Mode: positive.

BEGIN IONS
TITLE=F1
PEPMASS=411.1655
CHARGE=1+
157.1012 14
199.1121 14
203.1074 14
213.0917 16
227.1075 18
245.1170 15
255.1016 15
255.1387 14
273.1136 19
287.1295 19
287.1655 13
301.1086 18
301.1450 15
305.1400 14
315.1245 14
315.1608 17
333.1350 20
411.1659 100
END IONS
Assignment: Ion C20H27O9+, likely [M+H]+ of C20H26O9; structure open. Retention 6.6 min.
Peak assignments: m/z 157.1012 C12H13+; m/z 199.1121 C14H15O+; m/z 203.1074 C13H15O2+; m/z 213.0917 C14H13O2+ (C6H14O7 lost); m/z 227.1075 C15H15O2+ (C5H12O7 lost); m/z 245.1170 C15H17O3+ (C5H10O6 lost); m/z 255.1387 C17H19O2+ (C3H8O7 lost); m/z 287.1655 C18H23O3+ (C2H4O6 lost); m/z 411.1659 C20H27O9+ (precursor)

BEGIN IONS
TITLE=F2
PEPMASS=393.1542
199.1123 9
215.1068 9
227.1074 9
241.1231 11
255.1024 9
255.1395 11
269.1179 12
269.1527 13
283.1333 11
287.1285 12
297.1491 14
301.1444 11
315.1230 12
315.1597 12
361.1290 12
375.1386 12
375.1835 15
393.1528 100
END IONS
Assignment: Ion C20H25O8+, likely [M+H]+ of C20H24O8; structure open. Retention 6.6 min.
Peak assignments: m/z 199.1123 C14H15O+ (C6H10O7 lost); m/z 215.1068 C14H15O2+ (C6H10O6 lost); m/z 227.1074 C15H15O2+ (C5H10O6 lost); m/z 241.1231 C16H17O2+ (C4H8O6 lost); m/z 255.1024 C16H15O3+ (C4H10O5 lost); m/z 269.1179 C17H17O3+ (C3H8O5 lost); m/z 283.1333 C18H19O3+ (C2H6O5 lost); m/z 287.1285 C17H19O4+ (C3H6O4 lost); m/z 297.1491 C19H21O3+ (CH4O5 lost); m/z 301.1444 C18H21O4+ (C2H4O4 lost); m/z 315.1230 C18H19O5+ (C2H6O3 lost); m/z 315.1597 C19H23O4+ (CH2O4 lost); m/z 361.1290 C19H21O7+ (CH4O lost); m/z 393.1528 C20H25O8+ (precursor)

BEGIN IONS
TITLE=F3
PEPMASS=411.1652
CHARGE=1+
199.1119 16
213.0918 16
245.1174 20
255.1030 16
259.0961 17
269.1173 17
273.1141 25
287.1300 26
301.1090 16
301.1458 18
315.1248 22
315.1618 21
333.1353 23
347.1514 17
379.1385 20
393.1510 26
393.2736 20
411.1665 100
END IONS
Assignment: Ion C20H27O9+, likely [M+H]+ of C20H26O9; structure open. This scan alone may not settle the call. Retention 6.4 min.
Peak assignments: m/z 199.1119 C14H15O+; m/z 213.0918 C14H13O2+ (C6H14O7 lost); m/z 245.1174 C15H17O3+ (C5H10O6 lost); m/z 259.0961 C15H15O4+ (C5H12O5 lost); m/z 269.1173 C17H17O3+ (C3H10O6 lost); m/z 379.1385 C19H23O8+ (CH4O lost); m/z 411.1665 C20H27O9+ (precursor)

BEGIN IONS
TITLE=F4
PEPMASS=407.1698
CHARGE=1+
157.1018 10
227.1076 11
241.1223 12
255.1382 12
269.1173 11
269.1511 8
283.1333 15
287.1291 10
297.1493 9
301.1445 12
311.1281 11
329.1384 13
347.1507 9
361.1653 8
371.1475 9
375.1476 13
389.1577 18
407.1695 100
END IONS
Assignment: Ion C21H27O8+, likely [M+H]+ of C21H26O8; structure open. Retention 6.6 min.
Peak assignments: m/z 157.1018 C12H13+; m/z 227.1076 C15H15O2+ (C6H12O6 lost); m/z 241.1223 C16H17O2+ (C5H10O6 lost); m/z 255.1382 C17H19O2+ (C4H8O6 lost); m/z 269.1173 C17H17O3+ (C4H10O5 lost); m/z 283.1333 C18H19O3+ (C3H8O5 lost); m/z 287.1291 C17H19O4+ (C4H8O4 lost); m/z 297.1493 C19H21O3+ (C2H6O5 lost); m/z 301.1445 C18H21O4+ (C3H6O4 lost); m/z 311.1281 C19H19O4+ (C2H8O4 lost); m/z 329.1384 C19H21O5+ (C2H6O3 lost); m/z 361.1653 C20H25O6+ (CH2O2 lost); m/z 407.1695 C21H27O8+ (precursor)

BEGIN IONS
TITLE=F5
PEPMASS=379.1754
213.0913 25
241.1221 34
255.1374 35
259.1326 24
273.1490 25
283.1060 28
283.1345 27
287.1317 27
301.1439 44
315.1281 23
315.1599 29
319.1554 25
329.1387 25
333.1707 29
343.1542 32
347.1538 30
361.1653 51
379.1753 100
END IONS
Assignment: Ion C20H27O7+, likely [M+H]+ of C20H26O7; structure open. Retention 6.5 min.
Peak assignments: m/z 213.0913 C14H13O2+ (C6H14O5 lost); m/z 241.1221 C16H17O2+ (C4H10O5 lost); m/z 255.1374 C17H19O2+ (C3H8O5 lost); m/z 259.1326 C16H19O3+ (C4H8O4 lost); m/z 273.1490 C17H21O3+ (C3H6O4 lost); m/z 301.1439 C18H21O4+ (C2H6O3 lost); m/z 315.1599 C19H23O4+ (CH2O2 + H2O lost); m/z 319.1554 C18H23O5+ (C2H4O2 lost); m/z 329.1387 C19H21O5+ (CH6O2 lost); m/z 333.1707 C19H25O5+ (CH2O2 lost); m/z 343.1542 C20H23O5+ (2 H2O lost); m/z 361.1653 C20H25O6+ (H2O lost); m/z 379.1753 C20H27O7+ (precursor)

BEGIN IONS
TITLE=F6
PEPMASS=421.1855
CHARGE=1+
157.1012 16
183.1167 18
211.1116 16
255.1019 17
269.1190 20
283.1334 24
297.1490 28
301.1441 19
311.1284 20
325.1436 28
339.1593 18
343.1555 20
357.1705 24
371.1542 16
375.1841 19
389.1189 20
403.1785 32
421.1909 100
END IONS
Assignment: Ion C22H29O8+, likely [M+H]+ of C22H28O8; structure open. Retention 6.2 min.
Peak assignments: m/z 157.1012 C12H13+; m/z 183.1167 C14H15+; m/z 211.1116 C15H15O+; m/z 255.1019 C16H15O3+ (C6H14O5 lost); m/z 283.1334 C18H19O3+ (C4H10O5 lost); m/z 297.1490 C19H21O3+ (C3H8O5 lost); m/z 301.1441 C18H21O4+ (C4H8O4 lost); m/z 311.1284 C19H19O4+ (C3H10O4 lost); m/z 325.1436 C20H21O4+ (C2H8O4 lost); m/z 339.1593 C21H23O4+ (CH6O4 lost); m/z 343.1555 C20H23O5+ (C2H6O3 lost); m/z 357.1705 C21H25O5+ (CH2O2 + H2O lost); m/z 421.1909 C22H29O8+ (precursor)

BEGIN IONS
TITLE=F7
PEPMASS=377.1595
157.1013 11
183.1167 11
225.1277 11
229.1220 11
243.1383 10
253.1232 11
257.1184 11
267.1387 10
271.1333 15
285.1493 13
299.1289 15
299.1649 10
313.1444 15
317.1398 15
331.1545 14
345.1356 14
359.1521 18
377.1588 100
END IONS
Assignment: Composition C20H25O7+; not identified further. Retention 6.5 min.
Peak assignments: m/z 157.1013 C12H13+; m/z 183.1167 C14H15+ (C6H10O7 lost); m/z 225.1277 C16H17O+ (C4H8O6 lost); m/z 229.1220 C15H17O2+ (C5H8O5 lost); m/z 243.1383 C16H19O2+ (C4H6O5 lost); m/z 253.1232 C17H17O2+ (C3H8O5 lost); m/z 257.1184 C16H17O3+ (C4H8O4 lost); m/z 267.1387 C18H19O2+ (C2H6O5 lost); m/z 271.1333 C17H19O3+ (C3H6O4 lost); m/z 285.1493 C18H21O3+ (C2H4O4 lost); m/z 299.1289 C18H19O4+ (C2H6O3 lost); m/z 299.1649 C19H23O3+ (CH2O4 lost); m/z 313.1444 C19H21O4+ (CH2O2 + H2O lost); m/z 331.1545 C19H23O5+ (CH2O2 lost); m/z 377.1588 C20H25O7+ (precursor)

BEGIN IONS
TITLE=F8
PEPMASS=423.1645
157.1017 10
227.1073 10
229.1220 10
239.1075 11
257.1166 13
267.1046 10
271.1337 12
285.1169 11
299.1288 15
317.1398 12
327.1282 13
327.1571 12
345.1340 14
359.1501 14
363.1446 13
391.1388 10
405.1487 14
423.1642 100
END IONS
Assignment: Ion C21H27O9+, likely [M+H]+ of C21H26O9; structure open. Retention 6.3 min.
Peak assignments: m/z 157.1017 C12H13+; m/z 227.1073 C15H15O2+ (C6H12O7 lost); m/z 229.1220 C15H17O2+ (C6H10O7 lost); m/z 239.1075 C16H15O2+ (C5H12O7 lost); m/z 271.1337 C17H19O3+ (C4H8O6 lost); m/z 299.1288 C18H19O4+ (C3H8O5 lost); m/z 345.1340 C19H21O6+ (C2H6O3 lost); m/z 359.1501 C20H23O6+ (CH2O2 + H2O lost); m/z 363.1446 C19H23O7+ (C2H4O2 lost); m/z 391.1388 C20H23O8+ (CH4O lost); m/z 423.1642 C21H27O9+ (precursor)

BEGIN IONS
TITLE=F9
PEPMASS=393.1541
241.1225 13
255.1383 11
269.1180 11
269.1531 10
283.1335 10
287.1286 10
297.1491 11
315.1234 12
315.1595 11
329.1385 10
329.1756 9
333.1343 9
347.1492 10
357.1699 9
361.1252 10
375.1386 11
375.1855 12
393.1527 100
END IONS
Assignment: Ion C20H25O8+, likely [M+H]+ of C20H24O8; structure open. Retention 6.5 min.
Peak assignments: m/z 241.1225 C16H17O2+ (C4H8O6 lost); m/z 255.1383 C17H19O2+ (C3H6O6 lost); m/z 269.1180 C17H17O3+ (C3H8O5 lost); m/z 269.1531 C18H21O2+ (C2H4O6 lost); m/z 283.1335 C18H19O3+ (C2H6O5 lost); m/z 287.1286 C17H19O4+ (C3H6O4 lost); m/z 297.1491 C19H21O3+ (CH4O5 lost); m/z 315.1234 C18H19O5+ (C2H6O3 lost); m/z 315.1595 C19H23O4+ (CH2O4 lost); m/z 329.1385 C19H21O5+ (CH2O2 + H2O lost); m/z 333.1343 C18H21O6+ (C2H4O2 lost); m/z 347.1492 C19H23O6+ (CH2O2 lost); m/z 393.1527 C20H25O8+ (precursor)

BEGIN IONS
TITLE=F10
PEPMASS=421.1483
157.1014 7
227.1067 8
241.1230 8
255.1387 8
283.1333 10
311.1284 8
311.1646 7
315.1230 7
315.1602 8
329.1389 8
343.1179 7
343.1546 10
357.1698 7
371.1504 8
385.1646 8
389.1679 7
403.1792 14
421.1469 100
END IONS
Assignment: Tentative composition C19H26NaO9+. Another ion of the same compound would help confirm this. Retention 6.4 min.
Peak assignments: m/z 157.1014 C12H13+; m/z 227.1067 C15H15O2+ (C4H11NaO7 lost); m/z 241.1230 C16H17O2+ (C3H9NaO7 lost); m/z 255.1387 C17H19O2+ (C2H7NaO7 lost); m/z 283.1333 C18H19O3+ (CH7NaO6 lost); m/z 315.1230 C18H19O5+ (CH7NaO4 lost); m/z 329.1389 C19H21O5+ (H5NaO4 lost); m/z 343.1179 C19H19O6+ (H7NaO3 lost); m/z 421.1469 C19H26NaO9+ (precursor)

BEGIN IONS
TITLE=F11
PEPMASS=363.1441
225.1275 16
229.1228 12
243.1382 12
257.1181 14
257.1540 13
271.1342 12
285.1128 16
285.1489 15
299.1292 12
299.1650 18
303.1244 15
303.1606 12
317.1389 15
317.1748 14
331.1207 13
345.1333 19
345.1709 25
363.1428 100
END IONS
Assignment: Ion C19H23O7+, likely [M+H]+ of C19H22O7; structure open. Retention 6.2 min.
Peak assignments: m/z 225.1275 C16H17O+ (C3H6O6 lost); m/z 229.1228 C15H17O2+ (C4H6O5 lost); m/z 243.1382 C16H19O2+ (C3H4O5 lost); m/z 257.1181 C16H17O3+ (C3H6O4 lost); m/z 257.1540 C17H21O2+ (C2H2O5 lost); m/z 271.1342 C17H19O3+ (C2H4O4 lost); m/z 285.1128 C17H17O4+ (C2H6O3 lost); m/z 285.1489 C18H21O3+ (CH2O4 lost); m/z 299.1292 C18H19O4+ (CH2O2 + H2O lost); m/z 317.1389 C18H21O5+ (CH2O2 lost); m/z 345.1333 C19H21O6+ (H2O lost); m/z 363.1428 C19H23O7+ (precursor)

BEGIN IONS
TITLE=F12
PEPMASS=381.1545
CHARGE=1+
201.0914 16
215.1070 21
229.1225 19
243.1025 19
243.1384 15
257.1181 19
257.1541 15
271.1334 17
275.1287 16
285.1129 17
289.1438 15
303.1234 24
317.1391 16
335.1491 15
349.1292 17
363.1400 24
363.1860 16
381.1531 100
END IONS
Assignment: Ion C19H25O8+, likely [M+H]+ of C19H24O8; structure open. Retention 6.3 min.
Peak assignments: m/z 201.0914 C13H13O2+ (C6H12O6 lost); m/z 215.1070 C14H15O2+ (C5H10O6 lost); m/z 229.1225 C15H17O2+ (C4H8O6 lost); m/z 243.1025 C15H15O3+ (C4H10O5 lost); m/z 243.1384 C16H19O2+ (C3H6O6 lost); m/z 257.1181 C16H17O3+ (C3H8O5 lost); m/z 257.1541 C17H21O2+ (C2H4O6 lost); m/z 271.1334 C17H19O3+ (C2H6O5 lost); m/z 275.1287 C16H19O4+ (C3H6O4 lost); m/z 285.1129 C17H17O4+ (C2H8O4 lost); m/z 289.1438 C17H21O4+ (C2H4O4 lost); m/z 303.1234 C17H19O5+ (C2H6O3 lost); m/z 317.1391 C18H21O5+ (CH2O2 + H2O lost); m/z 335.1491 C18H23O6+ (CH2O2 lost); m/z 349.1292 C18H21O7+ (CH4O lost); m/z 381.1531 C19H25O8+ (precursor)

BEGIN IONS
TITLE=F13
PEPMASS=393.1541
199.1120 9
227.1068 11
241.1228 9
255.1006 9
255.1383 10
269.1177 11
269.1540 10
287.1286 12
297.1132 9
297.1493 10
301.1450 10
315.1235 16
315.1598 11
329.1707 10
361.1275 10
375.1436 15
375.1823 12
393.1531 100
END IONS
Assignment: Ion C20H25O8+, likely [M+H]+ of C20H24O8; structure open. Retention 6.3 min.
Peak assignments: m/z 199.1120 C14H15O+ (C6H10O7 lost); m/z 227.1068 C15H15O2+ (C5H10O6 lost); m/z 241.1228 C16H17O2+ (C4H8O6 lost); m/z 255.1383 C17H19O2+ (C3H6O6 lost); m/z 269.1177 C17H17O3+ (C3H8O5 lost); m/z 269.1540 C18H21O2+ (C2H4O6 lost); m/z 287.1286 C17H19O4+ (C3H6O4 lost); m/z 297.1132 C18H17O4+ (C2H8O4 lost); m/z 297.1493 C19H21O3+ (CH4O5 lost); m/z 315.1235 C18H19O5+ (C2H6O3 lost); m/z 315.1598 C19H23O4+ (CH2O4 lost); m/z 375.1436 C20H23O7+ (H2O lost); m/z 393.1531 C20H25O8+ (precursor)

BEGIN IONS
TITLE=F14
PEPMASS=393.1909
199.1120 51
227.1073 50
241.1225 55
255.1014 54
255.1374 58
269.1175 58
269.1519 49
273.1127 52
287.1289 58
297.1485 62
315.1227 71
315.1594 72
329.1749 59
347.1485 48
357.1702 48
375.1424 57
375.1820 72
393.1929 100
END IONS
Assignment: Ion C21H29O7+, likely [M+H]+ of C21H28O7; structure open. Retention 6.5 min.
Peak assignments: m/z 199.1120 C14H15O+ (C7H14O6 lost); m/z 227.1073 C15H15O2+ (C6H14O5 lost); m/z 241.1225 C16H17O2+ (C5H12O5 lost); m/z 255.1374 C17H19O2+ (C4H10O5 lost); m/z 273.1127 C16H17O4+ (C5H12O3 lost); m/z 287.1289 C17H19O4+ (C4H10O3 lost); m/z 297.1485 C19H21O3+ (C2H8O4 lost); m/z 315.1227 C18H19O5+ (C3H10O2 lost); m/z 315.1594 C19H23O4+ (C2H6O3 lost); m/z 329.1749 C20H25O4+ (CH2O2 + H2O lost); m/z 347.1485 C19H23O6+ (C2H6O lost); m/z 357.1702 C21H25O5+ (2 H2O lost); m/z 393.1929 C21H29O7+ (precursor)

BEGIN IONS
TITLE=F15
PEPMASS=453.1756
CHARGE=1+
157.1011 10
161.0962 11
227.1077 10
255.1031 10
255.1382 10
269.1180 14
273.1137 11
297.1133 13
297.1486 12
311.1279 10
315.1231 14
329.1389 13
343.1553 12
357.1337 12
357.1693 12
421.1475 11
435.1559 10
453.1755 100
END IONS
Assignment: Tentative composition C22H29O10+. Retention 6.6 min.
Peak assignments: m/z 157.1011 C12H13+; m/z 161.0962 C11H13O+; m/z 227.1077 C15H15O2+; m/z 255.1382 C17H19O2+ (C5H10O8 lost); m/z 269.1180 C17H17O3+ (C5H12O7 lost); m/z 297.1486 C19H21O3+ (C3H8O7 lost); m/z 311.1279 C19H19O4+ (C3H10O6 lost); m/z 315.1231 C18H19O5+ (C4H10O5 lost); m/z 329.1389 C19H21O5+ (C3H8O5 lost); m/z 343.1553 C20H23O5+ (C2H6O5 lost); m/z 357.1337 C20H21O6+ (C2H8O4 lost); m/z 357.1693 C21H25O5+ (CH4O5 lost); m/z 453.1755 C22H29O10+ (precursor)

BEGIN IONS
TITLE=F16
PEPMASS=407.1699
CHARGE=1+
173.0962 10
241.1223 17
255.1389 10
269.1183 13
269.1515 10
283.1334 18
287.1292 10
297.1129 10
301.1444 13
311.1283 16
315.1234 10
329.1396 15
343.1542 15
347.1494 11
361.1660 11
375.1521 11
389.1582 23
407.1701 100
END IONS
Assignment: Ion C21H27O8+, likely [M+H]+ of C21H26O8; structure open. Retention 6.2 min.
Peak assignments: m/z 173.0962 C12H13O+; m/z 241.1223 C16H17O2+ (C5H10O6 lost); m/z 255.1389 C17H19O2+ (C4H8O6 lost); m/z 269.1183 C17H17O3+ (C4H10O5 lost); m/z 283.1334 C18H19O3+ (C3H8O5 lost); m/z 287.1292 C17H19O4+ (C4H8O4 lost); m/z 297.1129 C18H17O4+ (C3H10O4 lost); m/z 301.1444 C18H21O4+ (C3H6O4 lost); m/z 311.1283 C19H19O4+ (C2H8O4 lost); m/z 315.1234 C18H19O5+ (C3H8O3 lost); m/z 329.1396 C19H21O5+ (C2H6O3 lost); m/z 343.1542 C20H23O5+ (CH2O2 + H2O lost); m/z 347.1494 C19H23O6+ (C2H4O2 lost); m/z 361.1660 C20H25O6+ (CH2O2 lost); m/z 407.1701 C21H27O8+ (precursor)

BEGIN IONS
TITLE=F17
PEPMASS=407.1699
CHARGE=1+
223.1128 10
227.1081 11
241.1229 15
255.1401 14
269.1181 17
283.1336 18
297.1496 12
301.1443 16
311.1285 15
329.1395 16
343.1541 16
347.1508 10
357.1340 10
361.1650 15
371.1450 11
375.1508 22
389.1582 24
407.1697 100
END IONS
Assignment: Ion C21H27O8+, likely [M+H]+ of C21H26O8; structure open. Retention 6.3 min.
Peak assignments: m/z 223.1128 C16H15O+ (C5H12O7 lost); m/z 241.1229 C16H17O2+ (C5H10O6 lost); m/z 269.1181 C17H17O3+ (C4H10O5 lost); m/z 283.1336 C18H19O3+ (C3H8O5 lost); m/z 297.1496 C19H21O3+ (C2H6O5 lost); m/z 301.1443 C18H21O4+ (C3H6O4 lost); m/z 311.1285 C19H19O4+ (C2H8O4 lost); m/z 329.1395 C19H21O5+ (C2H6O3 lost); m/z 343.1541 C20H23O5+ (CH2O2 + H2O lost); m/z 357.1340 C20H21O6+ (CH6O2 lost); m/z 361.1650 C20H25O6+ (CH2O2 lost); m/z 407.1697 C21H27O8+ (precursor)

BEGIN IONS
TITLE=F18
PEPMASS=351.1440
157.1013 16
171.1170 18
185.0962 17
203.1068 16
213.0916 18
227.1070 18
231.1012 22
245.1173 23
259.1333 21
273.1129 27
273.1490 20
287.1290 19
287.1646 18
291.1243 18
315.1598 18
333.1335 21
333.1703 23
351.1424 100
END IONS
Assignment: Ion C18H23O7+, likely [M+H]+ of C18H22O7; structure open. Retention 6.3 min.
Peak assignments: m/z 157.1013 C12H13+ (C6H10O7 lost); m/z 171.1170 C13H15+ (C5H8O7 lost); m/z 185.0962 C13H13O+ (C5H10O6 lost); m/z 203.1068 C13H15O2+ (C5H8O5 lost); m/z 213.0916 C14H13O2+ (C4H10O5 lost); m/z 227.1070 C15H15O2+ (C3H8O5 lost); m/z 231.1012 C14H15O3+ (C4H8O4 lost); m/z 245.1173 C15H17O3+ (C3H6O4 lost); m/z 259.1333 C16H19O3+ (C2H4O4 lost); m/z 273.1129 C16H17O4+ (C2H6O3 lost); m/z 273.1490 C17H21O3+ (CH2O4 lost); m/z 287.1290 C17H19O4+ (CH2O2 + H2O lost); m/z 333.1335 C18H21O6+ (H2O lost); m/z 351.1424 C18H23O7+ (precursor)

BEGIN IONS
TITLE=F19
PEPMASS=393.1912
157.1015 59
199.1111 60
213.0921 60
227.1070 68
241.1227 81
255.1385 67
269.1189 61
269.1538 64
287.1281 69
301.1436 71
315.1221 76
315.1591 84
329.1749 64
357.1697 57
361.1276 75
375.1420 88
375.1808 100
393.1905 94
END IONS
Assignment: Ion C21H29O7+, likely [M+H]+ of C21H28O7; structure open. Retention 6.6 min.
Peak assignments: m/z 157.1015 C12H13+; m/z 199.1111 C14H15O+ (C7H14O6 lost); m/z 213.0921 C14H13O2+ (C7H16O5 lost); m/z 227.1070 C15H15O2+ (C6H14O5 lost); m/z 241.1227 C16H17O2+ (C5H12O5 lost); m/z 255.1385 C17H19O2+ (C4H10O5 lost); m/z 269.1538 C18H21O2+ (C3H8O5 lost); m/z 287.1281 C17H19O4+ (C4H10O3 lost); m/z 301.1436 C18H21O4+ (C3H8O3 lost); m/z 315.1591 C19H23O4+ (C2H6O3 lost); m/z 329.1749 C20H25O4+ (CH2O2 + H2O lost); m/z 357.1697 C21H25O5+ (2 H2O lost); m/z 375.1808 C21H27O6+ (H2O lost); m/z 393.1905 C21H29O7+ (precursor)

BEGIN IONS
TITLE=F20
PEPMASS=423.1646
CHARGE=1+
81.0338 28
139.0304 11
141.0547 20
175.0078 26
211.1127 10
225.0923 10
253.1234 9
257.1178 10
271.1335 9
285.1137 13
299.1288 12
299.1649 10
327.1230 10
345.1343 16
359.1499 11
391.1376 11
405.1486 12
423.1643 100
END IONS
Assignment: Ion C21H27O9+, likely [M+H]+ of C21H26O9; structure open. Retention 6.4 min.
Peak assignments: m/z 81.0338 C5H5O+; m/z 141.0547 C7H9O3+; m/z 175.0078 C2H7O9+; m/z 211.1127 C15H15O+; m/z 225.0923 C15H13O2+ (C6H14O7 lost); m/z 253.1234 C17H17O2+ (C4H10O7 lost); m/z 257.1178 C16H17O3+ (C5H10O6 lost); m/z 271.1335 C17H19O3+ (C4H8O6 lost); m/z 299.1288 C18H19O4+ (C3H8O5 lost); m/z 299.1649 C19H23O3+ (C2H4O6 lost); m/z 327.1230 C19H19O5+ (C2H8O4 lost); m/z 345.1343 C19H21O6+ (C2H6O3 lost); m/z 359.1499 C20H23O6+ (CH2O2 + H2O lost); m/z 423.1643 C21H27O9+ (precursor)

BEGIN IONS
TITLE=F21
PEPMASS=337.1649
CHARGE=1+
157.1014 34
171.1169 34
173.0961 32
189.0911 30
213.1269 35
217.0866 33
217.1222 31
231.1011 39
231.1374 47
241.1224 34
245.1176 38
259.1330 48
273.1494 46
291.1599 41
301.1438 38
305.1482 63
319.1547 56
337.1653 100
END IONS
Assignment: Ion C18H25O6+, likely [M+H]+ of C18H24O6; structure open. Retention 6.4 min.
Peak assignments: m/z 157.1014 C12H13+ (C6H12O6 lost); m/z 171.1169 C13H15+ (C5H10O6 lost); m/z 173.0961 C12H13O+ (C6H12O5 lost); m/z 189.0911 C12H13O2+ (C6H12O4 lost); m/z 213.1269 C15H17O+ (C3H8O5 lost); m/z 217.0866 C13H13O3+ (C5H12O3 lost); m/z 217.1222 C14H17O2+ (C4H8O4 lost); m/z 231.1011 C14H15O3+ (C4H10O3 lost); m/z 231.1374 C15H19O2+ (C3H6O4 lost); m/z 241.1224 C16H17O2+ (C2H8O4 lost); m/z 245.1176 C15H17O3+ (C3H8O3 lost); m/z 259.1330 C16H19O3+ (C2H6O3 lost); m/z 273.1494 C17H21O3+ (CH2O2 + H2O lost); m/z 291.1599 C17H23O4+ (CH2O2 lost); m/z 301.1438 C18H21O4+ (2 H2O lost); m/z 319.1547 C18H23O5+ (H2O lost); m/z 337.1653 C18H25O6+ (precursor)

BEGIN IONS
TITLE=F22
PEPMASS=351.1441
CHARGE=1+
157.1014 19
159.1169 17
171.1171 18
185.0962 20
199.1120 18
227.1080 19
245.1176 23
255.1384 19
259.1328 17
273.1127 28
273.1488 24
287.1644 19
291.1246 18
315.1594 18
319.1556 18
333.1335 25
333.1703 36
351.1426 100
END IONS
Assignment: Ion C18H23O7+, likely [M+H]+ of C18H22O7; structure open. Retention 6.4 min.
Peak assignments: m/z 157.1014 C12H13+ (C6H10O7 lost); m/z 159.1169 C12H15+ (C6H8O7 lost); m/z 171.1171 C13H15+ (C5H8O7 lost); m/z 185.0962 C13H13O+ (C5H10O6 lost); m/z 199.1120 C14H15O+ (C4H8O6 lost); m/z 245.1176 C15H17O3+ (C3H6O4 lost); m/z 255.1384 C17H19O2+ (CH4O5 lost); m/z 259.1328 C16H19O3+ (C2H4O4 lost); m/z 273.1127 C16H17O4+ (C2H6O3 lost); m/z 273.1488 C17H21O3+ (CH2O4 lost); m/z 333.1335 C18H21O6+ (H2O lost); m/z 351.1426 C18H23O7+ (precursor)

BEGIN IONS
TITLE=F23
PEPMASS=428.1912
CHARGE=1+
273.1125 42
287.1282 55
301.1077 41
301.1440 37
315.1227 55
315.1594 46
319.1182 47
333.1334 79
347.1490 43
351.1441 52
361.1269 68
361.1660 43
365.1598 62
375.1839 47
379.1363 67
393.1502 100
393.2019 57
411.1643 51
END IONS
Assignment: Ion C20H30NO9+, likely [M+NH4]+ of C20H26O9; structure open. Retention 6.5 min.
Peak assignments: m/z 287.1282 C17H19O4+ (C3H11NO5 lost); m/z 301.1077 C17H17O5+ (C3H13NO4 lost); m/z 301.1440 C18H21O4+ (C2H9NO5 lost); m/z 315.1227 C18H19O5+ (C2H11NO4 lost); m/z 315.1594 C19H23O4+ (CH7NO5 lost); m/z 319.1182 C17H19O6+ (C3H11NO3 lost); m/z 333.1334 C18H21O6+ (C2H9NO3 lost); m/z 347.1490 C19H23O6+ (CH7NO3 lost); m/z 351.1441 C18H23O7+ (C2H7NO2 lost); m/z 365.1598 C19H25O7+ (CH5NO2 lost); m/z 411.1643 C20H27O9+ (NH3 lost)

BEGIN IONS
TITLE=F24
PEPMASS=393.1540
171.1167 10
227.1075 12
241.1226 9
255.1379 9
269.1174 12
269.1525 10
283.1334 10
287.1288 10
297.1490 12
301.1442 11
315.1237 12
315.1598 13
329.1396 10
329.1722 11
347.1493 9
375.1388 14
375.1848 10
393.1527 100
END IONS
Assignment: Ion C20H25O8+, likely [M+H]+ of C20H24O8; structure open. Retention 6.4 min.
Peak assignments: m/z 171.1167 C13H15+; m/z 227.1075 C15H15O2+ (C5H10O6 lost); m/z 241.1226 C16H17O2+ (C4H8O6 lost); m/z 255.1379 C17H19O2+ (C3H6O6 lost); m/z 269.1174 C17H17O3+ (C3H8O5 lost); m/z 283.1334 C18H19O3+ (C2H6O5 lost); m/z 287.1288 C17H19O4+ (C3H6O4 lost); m/z 297.1490 C19H21O3+ (CH4O5 lost); m/z 301.1442 C18H21O4+ (C2H4O4 lost); m/z 315.1237 C18H19O5+ (C2H6O3 lost); m/z 315.1598 C19H23O4+ (CH2O4 lost); m/z 329.1396 C19H21O5+ (CH2O2 + H2O lost); m/z 347.1493 C19H23O6+ (CH2O2 lost); m/z 393.1527 C20H25O8+ (precursor)

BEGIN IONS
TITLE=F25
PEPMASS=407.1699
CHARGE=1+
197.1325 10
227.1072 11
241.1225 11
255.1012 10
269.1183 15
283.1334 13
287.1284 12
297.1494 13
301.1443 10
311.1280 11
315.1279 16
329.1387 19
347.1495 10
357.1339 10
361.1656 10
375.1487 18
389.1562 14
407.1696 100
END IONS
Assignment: Ion C21H27O8+, likely [M+H]+ of C21H26O8; structure open. Retention 6.5 min.
Peak assignments: m/z 197.1325 C15H17+; m/z 227.1072 C15H15O2+ (C6H12O6 lost); m/z 241.1225 C16H17O2+ (C5H10O6 lost); m/z 255.1012 C16H15O3+ (C5H12O5 lost); m/z 269.1183 C17H17O3+ (C4H10O5 lost); m/z 283.1334 C18H19O3+ (C3H8O5 lost); m/z 287.1284 C17H19O4+ (C4H8O4 lost); m/z 297.1494 C19H21O3+ (C2H6O5 lost); m/z 301.1443 C18H21O4+ (C3H6O4 lost); m/z 311.1280 C19H19O4+ (C2H8O4 lost); m/z 329.1387 C19H21O5+ (C2H6O3 lost); m/z 347.1495 C19H23O6+ (C2H4O2 lost); m/z 357.1339 C20H21O6+ (CH6O2 lost); m/z 361.1656 C20H25O6+ (CH2O2 lost); m/z 407.1696 C21H27O8+ (precursor)

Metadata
Source given for the study: environmental samples
Acquired on: Q Exactive
Study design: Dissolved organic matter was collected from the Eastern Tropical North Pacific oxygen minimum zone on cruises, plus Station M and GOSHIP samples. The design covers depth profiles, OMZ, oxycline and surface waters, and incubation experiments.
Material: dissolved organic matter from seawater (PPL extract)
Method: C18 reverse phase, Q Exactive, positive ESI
Extract: solid phase extraction (PPL), methanol
Title: Lab ETNP 2017 and 2018
